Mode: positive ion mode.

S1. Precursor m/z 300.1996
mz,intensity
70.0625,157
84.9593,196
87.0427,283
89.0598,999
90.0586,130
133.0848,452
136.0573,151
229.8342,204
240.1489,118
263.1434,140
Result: Likely Hexaethylene glycol, OCCOCCOCCOCCOCCOCCO (C12H26O7, [M+NH4]+). Likely class: Organooxygen compounds. This scan alone may not settle the call. Confidence 0.80. RT = 9.3 min.
Ranked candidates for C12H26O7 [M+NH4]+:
Hexaethylene glycol, OCCOCCOCCOCCOCCOCCO (0.80)
none of these (0.20)
Assigned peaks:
89.0598 C4H9O2+ (*CCOCCO)
133.0848 C6H13O3+ (*CCOCCOCCO)

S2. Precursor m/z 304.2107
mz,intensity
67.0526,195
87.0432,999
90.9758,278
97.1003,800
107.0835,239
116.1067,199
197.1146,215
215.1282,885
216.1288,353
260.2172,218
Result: C15H30NO5+; most likely C15H30NO5 as [M]+. No structure assigned. This scan alone may not settle the call. Confidence 0.73. RT = 10.7 min.
Ranked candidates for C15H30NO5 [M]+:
C[N+](C)(CCO)CCOC(=O)CCCCCCCC(=O)O (in silico) (0.13)
none of these (0.87)
Assigned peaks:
87.0432 C4H7O2+
97.1003 C7H13+
116.1067 C6H14NO+
215.1282 C11H19O4+ loss of C4H11NO

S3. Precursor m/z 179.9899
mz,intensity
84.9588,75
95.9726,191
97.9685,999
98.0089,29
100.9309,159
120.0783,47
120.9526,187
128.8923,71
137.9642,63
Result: Reads as inorganic or metal-containing ion. Confidence 0.80. RT = 8.2 min

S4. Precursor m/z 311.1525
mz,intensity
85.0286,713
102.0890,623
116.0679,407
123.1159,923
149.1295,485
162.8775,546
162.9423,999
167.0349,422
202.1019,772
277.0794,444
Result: Fragments with one fitting formula: 123.1159 C9H15+, 85.0286 C4H5O2+. RT = 10.2 min

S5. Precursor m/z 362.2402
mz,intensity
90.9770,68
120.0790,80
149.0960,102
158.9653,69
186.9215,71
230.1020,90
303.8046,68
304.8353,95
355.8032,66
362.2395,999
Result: Fragments with one fitting formula: 149.0960 C10H13O+. RT = 10.3 min

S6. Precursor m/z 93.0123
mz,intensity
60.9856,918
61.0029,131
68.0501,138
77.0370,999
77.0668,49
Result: Neutral losses: CH4O to 60.9856. RT = 9.0 min

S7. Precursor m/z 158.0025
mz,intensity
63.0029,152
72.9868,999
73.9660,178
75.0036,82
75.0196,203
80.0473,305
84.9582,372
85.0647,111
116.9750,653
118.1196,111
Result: Reads as inorganic or metal-containing ion. This scan alone may not settle the call. Confidence 0.76. RT = 8.1 min

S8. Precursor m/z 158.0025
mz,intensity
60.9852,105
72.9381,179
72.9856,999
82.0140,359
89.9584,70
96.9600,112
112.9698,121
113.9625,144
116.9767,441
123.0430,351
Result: Reads as inorganic or metal-containing ion. Confidence 0.65. RT = 8.6 min

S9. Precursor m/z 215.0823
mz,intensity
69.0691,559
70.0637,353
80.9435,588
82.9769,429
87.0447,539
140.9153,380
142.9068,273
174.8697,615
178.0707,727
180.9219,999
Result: Fragments with one fitting formula: 87.0447 C4H7O2+, 69.0691 C5H9+. RT = 7.6 min

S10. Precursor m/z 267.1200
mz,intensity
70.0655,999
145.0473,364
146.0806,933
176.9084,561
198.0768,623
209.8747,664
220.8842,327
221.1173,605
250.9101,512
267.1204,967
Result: Fragments with one fitting formula: 146.0806 C6H12NO3+, 70.0655 C4H8N+. Often a marker: 70.0655 (proline immonium); isomers are possible. RT = 9.5 min

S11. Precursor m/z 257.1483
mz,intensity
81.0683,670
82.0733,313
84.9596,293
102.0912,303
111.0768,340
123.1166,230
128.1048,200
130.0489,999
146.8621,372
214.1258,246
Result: Neutral losses: C5H7NO3 to 128.1048. Fragments with one fitting formula: 130.0489 C5H8NO3+, 123.1166 C9H15+. RT = 9.2 min

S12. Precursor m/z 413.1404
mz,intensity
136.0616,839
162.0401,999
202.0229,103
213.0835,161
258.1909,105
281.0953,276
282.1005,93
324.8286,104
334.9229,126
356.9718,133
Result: Likely N6-Threonylcarbamoyladenosine, CC(O)C(NC(=O)Nc1ncnc2c1ncn2C1OC(CO)C(O)C1O)C(=O)O (C15H20N6O8, [M+H]+). Likely class: Purine nucleosides. Confidence 0.79. RT = 9.2 min.
Ranked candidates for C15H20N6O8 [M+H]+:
N6-Threonylcarbamoyladenosine, CC(O)C(NC(=O)Nc1ncnc2c1ncn2C1OC(CO)C(O)C1O)C(=O)O (0.79)
CC(O)C(NC(=O)Nc1ncnc2c1ncn2C1(O)COC(CO)C1O)C(=O)O (0.04)
CC(O)C(NC(=O)Nc1ncnc2c1ncn2C1(CO)OCC(O)C1O)C(=O)O (0.03)
none of these (0.14)
Assigned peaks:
136.0616 C5H6N5+ protonated adenine
213.0835 C4H13N4O6+

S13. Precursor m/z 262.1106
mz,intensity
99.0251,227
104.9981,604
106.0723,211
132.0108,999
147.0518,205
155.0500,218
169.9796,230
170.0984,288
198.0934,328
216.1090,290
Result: Neutral losses: CH2O2 + H2O to 198.0934. RT = 10.3 min

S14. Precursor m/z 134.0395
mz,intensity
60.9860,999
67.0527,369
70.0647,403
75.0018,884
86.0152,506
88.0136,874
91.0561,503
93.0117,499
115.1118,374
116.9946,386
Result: Unassigned. RT = 9.5 min

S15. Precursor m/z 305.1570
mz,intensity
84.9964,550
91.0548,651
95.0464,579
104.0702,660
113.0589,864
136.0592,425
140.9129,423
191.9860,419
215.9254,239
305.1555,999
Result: Fragments with one fitting formula: 104.0702 C4H10NO2+, 91.0548 C7H7+. Often a marker: 91.0548 (benzyl or tropylium); isomers are possible. RT = 9.0 min

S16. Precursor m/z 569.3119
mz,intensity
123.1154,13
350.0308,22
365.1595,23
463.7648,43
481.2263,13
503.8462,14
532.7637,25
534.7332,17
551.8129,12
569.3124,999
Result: The ion is C24H50NaO13+. This ion alone may not settle the call. RT = 11.6 min

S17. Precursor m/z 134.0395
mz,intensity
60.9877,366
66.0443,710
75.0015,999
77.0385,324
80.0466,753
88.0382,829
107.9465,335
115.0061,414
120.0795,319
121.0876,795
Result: No annotation. RT = 10.0 min

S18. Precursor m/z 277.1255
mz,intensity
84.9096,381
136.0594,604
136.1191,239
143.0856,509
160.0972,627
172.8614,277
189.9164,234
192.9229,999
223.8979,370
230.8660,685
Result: Fragments with one fitting formula: 143.0856 C11H11+. RT = 8.1 min

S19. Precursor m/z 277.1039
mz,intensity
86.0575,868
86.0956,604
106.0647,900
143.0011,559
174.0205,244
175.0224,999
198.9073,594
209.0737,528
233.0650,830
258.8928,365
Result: Fragments with one fitting formula: 106.0647 C7H8N+, 86.0956 C5H12N+. Often a marker: 86.0956 (leucine or isoleucine immonium); isomers are possible. RT = 9.1 min

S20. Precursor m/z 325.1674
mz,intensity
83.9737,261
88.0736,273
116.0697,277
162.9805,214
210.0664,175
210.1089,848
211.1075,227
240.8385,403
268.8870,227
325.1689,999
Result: Fragments with one fitting formula: 116.0697 C5H10NO2+. RT = 11.2 min

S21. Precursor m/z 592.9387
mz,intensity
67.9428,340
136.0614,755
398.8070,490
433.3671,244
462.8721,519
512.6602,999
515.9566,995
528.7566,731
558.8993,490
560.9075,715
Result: Reads as inorganic or metal-containing ion. Confidence 0.65. RT = 9.0 min

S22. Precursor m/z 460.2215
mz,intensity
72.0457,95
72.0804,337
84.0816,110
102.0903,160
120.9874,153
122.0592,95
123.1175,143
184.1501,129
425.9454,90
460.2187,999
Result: Fragments with one fitting formula: 123.1175 C9H15+, 84.0816 C5H10N+, 72.0804 C4H10N+. Often a marker: 84.0816 (lysine or pipecolate immonium); isomers are possible. RT = 11.3 min

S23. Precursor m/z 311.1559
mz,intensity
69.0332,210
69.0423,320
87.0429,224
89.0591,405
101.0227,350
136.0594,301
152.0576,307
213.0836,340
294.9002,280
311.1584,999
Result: Fragments with one fitting formula: 101.0227 C4H5O3+, 89.0591 C4H9O2+. Often a marker: 89.0591 (polyethylene glycol unit); isomers are possible. RT = 9.4 min

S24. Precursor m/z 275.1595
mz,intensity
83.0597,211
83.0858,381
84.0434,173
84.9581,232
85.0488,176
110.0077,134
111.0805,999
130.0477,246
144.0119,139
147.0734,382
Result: C12H23N2O5+; most likely C12H22N2O5 as [M+H]+. No structure assigned. Likely class: Carboxylic acids and derivatives. Confidence 0.76. RT = 9.1 min.
Ranked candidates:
2-[[(E)-hept-2-enoyl]amino]pentanedioic acid, CCCCC=CC(=O)NC(CCC(=O)O)C(=O)O as [M+NH4]+ (0.08)
N(2)-(3-hydroxy-3-methylhexanoyl)-glutamine, CCCC(C)(O)CC(=O)NC(CCC(N)=O)C(=O)O as [M+H]+ (0.07)
5-amino-2-(3-hydroxyheptanoylamino)-5-oxopentanoic acid, CCCCC(O)CC(=O)NC(CCC(N)=O)C(=O)O as [M+H]+ (in silico) (0.05)
NC(=O)CCC(NC(=O)CCCCCCO)C(=O)O as [M+H]+ (in silico) (0.03)
none of these (0.77)
Assigned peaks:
83.0597 C4H7N2+
83.0858 C6H11+
84.0434 C4H6NO+
110.0077 CH4NO5+
111.0805 C7H11O+

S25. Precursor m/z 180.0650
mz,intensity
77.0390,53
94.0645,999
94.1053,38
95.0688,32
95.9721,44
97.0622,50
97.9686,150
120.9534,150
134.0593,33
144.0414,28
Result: Tentative composition C9H10NO3+. This ion alone may not settle the call. Confidence 0.60. RT = 9.8 min.
Assigned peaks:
77.0390 C6H5+
94.0645 C6H8N+ loss of C3H2O3

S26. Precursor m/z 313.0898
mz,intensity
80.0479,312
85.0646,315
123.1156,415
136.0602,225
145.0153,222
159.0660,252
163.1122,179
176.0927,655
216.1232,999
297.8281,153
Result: No confident match or formula. RT = 8.8 min

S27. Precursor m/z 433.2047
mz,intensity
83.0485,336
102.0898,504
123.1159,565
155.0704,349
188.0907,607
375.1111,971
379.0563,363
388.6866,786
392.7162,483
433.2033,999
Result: Fragments with one fitting formula: 155.0704 C8H11O3+, 123.1159 C9H15+. RT = 10.3 min

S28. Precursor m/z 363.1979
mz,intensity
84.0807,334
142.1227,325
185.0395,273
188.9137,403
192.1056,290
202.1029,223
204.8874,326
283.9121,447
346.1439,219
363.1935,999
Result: Fragments with one fitting formula: 142.1227 C8H16NO+, 84.0807 C5H10N+. Often a marker: 84.0807 (lysine or pipecolate immonium); isomers are possible. RT = 10.7 min

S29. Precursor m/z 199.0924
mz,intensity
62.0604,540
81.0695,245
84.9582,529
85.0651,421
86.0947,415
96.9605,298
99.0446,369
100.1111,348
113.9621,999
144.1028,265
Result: Fragments with one fitting formula: 62.0604 C2H8NO+. RT = 10.6 min

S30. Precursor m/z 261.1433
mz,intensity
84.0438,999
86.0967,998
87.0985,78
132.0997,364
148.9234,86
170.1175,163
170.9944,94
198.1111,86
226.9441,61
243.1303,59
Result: [M+H]+ of C11H20N2O5; probably gamma-Glutamylleucine, CC(C)CC(NC(=O)CCC(N)C(=O)O)C(=O)O or a near isomer. Likely class: Carboxylic acids and derivatives. This scan alone may not settle the call. Confidence 0.85. RT = 7.9 min.
Ranked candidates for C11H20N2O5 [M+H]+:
gamma-Glutamylleucine, CC(C)CC(NC(=O)CCC(N)C(=O)O)C(=O)O (0.43)
gamma-Glu-Ile, CCC(C)C(NC(=O)CCC(N)C(=O)O)C(=O)O (0.04)
CC(C)CC(NC(CCC(N)=O)C(=O)O)C(=O)O (0.03)
Glu-Leu, CC(C)CC(NC(=O)C(N)CCC(=O)O)C(=O)O (0.03)
none of these (0.47)
Assigned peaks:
84.0438 C4H6NO+
86.0967 C5H12N+
170.1175 C9H16NO2+ loss of C2H5NO3
198.1111 C10H16NO3+ loss of CH5NO2

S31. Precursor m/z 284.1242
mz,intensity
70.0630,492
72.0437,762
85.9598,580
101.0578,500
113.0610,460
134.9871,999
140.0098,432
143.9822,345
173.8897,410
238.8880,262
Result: Fragments with one fitting formula: 72.0437 C3H6NO+. RT = 8.9 min

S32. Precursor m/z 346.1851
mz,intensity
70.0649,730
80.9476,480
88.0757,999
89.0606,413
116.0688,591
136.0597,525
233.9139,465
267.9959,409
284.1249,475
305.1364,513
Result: Fragments with one fitting formula: 88.0757 C4H10NO+, 70.0649 C4H8N+. Often a marker: 70.0649 (proline immonium); isomers are possible. RT = 11.0 min

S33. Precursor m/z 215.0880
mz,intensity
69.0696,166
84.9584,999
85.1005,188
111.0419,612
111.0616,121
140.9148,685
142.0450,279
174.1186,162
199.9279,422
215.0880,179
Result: Fragments with one fitting formula: 85.1005 C6H13+, 69.0696 C5H9+. RT = 8.6 min

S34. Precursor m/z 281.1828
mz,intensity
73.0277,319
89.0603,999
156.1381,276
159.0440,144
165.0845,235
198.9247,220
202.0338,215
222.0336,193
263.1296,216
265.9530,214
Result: Fragments with one fitting formula: 89.0603 C4H9O2+, 73.0277 C3H5O2+. Often a marker: 89.0603 (polyethylene glycol unit); isomers are possible. RT = 9.7 min

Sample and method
Sample origin: Homo sapiens
Instrument: 6540 Q-TOF LC/MS
Time: 16 h
Material: MAIT cells (CD161+ TCR Va7.2+), intracellular extract
Treatment: IL-12/IL-18 cytokines
Title: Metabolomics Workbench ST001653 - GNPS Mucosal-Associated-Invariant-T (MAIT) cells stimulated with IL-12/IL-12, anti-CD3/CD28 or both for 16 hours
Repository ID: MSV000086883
